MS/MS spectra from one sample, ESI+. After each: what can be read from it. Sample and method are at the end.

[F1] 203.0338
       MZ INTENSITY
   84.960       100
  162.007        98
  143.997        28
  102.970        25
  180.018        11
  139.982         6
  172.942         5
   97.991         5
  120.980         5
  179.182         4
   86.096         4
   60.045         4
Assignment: Reads as calcium adduct ion (CaC5H11N2O4+). Estimated probability 0.66. Retention 2.4 min.

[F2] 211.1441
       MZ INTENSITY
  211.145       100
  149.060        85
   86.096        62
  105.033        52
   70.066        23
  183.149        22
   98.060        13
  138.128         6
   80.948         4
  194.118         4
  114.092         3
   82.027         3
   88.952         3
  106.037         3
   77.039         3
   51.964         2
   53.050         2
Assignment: The ion is C11H19N2O2+. Class: Carboxylic acids and derivatives. Estimated probability 0.99. Retention 2.4 min.
Assigned peaks: 211.145 C11H19N2O2+ (precursor); 194.118 C11H16NO2+; 183.149 C10H19N2O+; 138.128 C9H16N+; 105.033 C7H5O+; 98.060 C5H8NO+; 86.096 C5H12N+; 70.066 C4H8N+

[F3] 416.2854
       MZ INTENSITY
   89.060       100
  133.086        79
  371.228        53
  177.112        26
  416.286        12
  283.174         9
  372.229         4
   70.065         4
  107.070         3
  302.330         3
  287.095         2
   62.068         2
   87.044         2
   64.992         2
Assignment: C18H42NO9+; most likely C18H38O9 as [M+NH4]+. No structure assigned. Class: Organooxygen compounds. Estimated probability 0.84. Retention 2.4 min.
Structure candidates for C18H38O9 [M+NH4]+, most likely first: 3,6,9,12,15,18,21,24-octaoxahexacosan-1-ol, CCOCCOCCOCCOCCOCCOCCOCCOCCO (41%); something else (59%)
Assigned peaks: 416.286 C18H42NO9+ (precursor); 371.228 C16H35O9+; 283.174 C12H27O7+; 177.112 C8H17O4+; 133.086 C6H13O3+; 89.060 C4H9O2+

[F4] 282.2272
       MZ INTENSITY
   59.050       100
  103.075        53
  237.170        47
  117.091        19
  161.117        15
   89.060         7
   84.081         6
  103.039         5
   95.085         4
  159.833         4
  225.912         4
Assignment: Best ion formula, uncertain: C13H32NO5+. Estimated probability 0.70. Retention 2.4 min.
Assigned peaks: 237.170 C11H25O5+; 117.091 C6H13O2+; 103.075 C5H11O2+; 103.039 C4H7O3+; 95.085 C7H11+; 89.060 C4H9O2+; 59.050 C3H7O+

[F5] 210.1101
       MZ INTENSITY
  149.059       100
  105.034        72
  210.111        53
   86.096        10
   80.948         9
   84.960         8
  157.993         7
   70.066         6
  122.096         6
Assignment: The ion is C9H17NNaO3+. This ion alone may not settle the call. Retention 2.5 min.

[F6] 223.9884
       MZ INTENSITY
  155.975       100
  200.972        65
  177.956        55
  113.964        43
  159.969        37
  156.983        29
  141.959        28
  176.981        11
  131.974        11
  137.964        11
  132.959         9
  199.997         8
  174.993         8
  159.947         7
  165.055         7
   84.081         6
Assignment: Likely inorganic or metal-containing ion. Estimated probability 0.80. Retention 2.5 min.

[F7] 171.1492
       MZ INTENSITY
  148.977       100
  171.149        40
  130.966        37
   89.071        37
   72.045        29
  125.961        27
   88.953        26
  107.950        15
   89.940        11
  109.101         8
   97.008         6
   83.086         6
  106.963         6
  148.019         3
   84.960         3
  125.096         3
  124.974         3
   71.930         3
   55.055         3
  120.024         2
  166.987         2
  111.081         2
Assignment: Best ion formula, uncertain: C9H19N2O+. Much of the strong signal is not assigned to this ion. Retention 2.6 min.

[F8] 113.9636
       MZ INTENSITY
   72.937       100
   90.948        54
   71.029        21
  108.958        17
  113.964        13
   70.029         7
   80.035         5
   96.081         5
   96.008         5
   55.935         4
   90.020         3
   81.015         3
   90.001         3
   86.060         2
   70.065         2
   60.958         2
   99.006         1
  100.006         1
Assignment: Reads as iron adduct ion (FeC2H4NO+). Estimated probability 0.97. Retention 2.6 min.

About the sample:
Organism or sample type: Homo sapiens
Instrument: Q Exactive
Preparation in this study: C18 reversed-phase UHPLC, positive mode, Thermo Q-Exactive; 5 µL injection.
This injection: method: C18 reversed-phase, positive mode, Q Exactive; time: 10:00
Project: SEED - - part 1 Jan 2018
Tags: SEED, Human
